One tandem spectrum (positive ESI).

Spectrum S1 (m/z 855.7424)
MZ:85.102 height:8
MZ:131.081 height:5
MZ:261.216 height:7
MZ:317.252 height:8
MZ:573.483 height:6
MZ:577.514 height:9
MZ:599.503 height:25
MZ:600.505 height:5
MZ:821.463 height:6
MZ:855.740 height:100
Ion C55H99O6+, likely [M+H]+ of C55H98O6; structure open.

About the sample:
Organism or sample type: Homo sapiens
Acquired on: 6545 Q-TOF LC/MS
Dataset: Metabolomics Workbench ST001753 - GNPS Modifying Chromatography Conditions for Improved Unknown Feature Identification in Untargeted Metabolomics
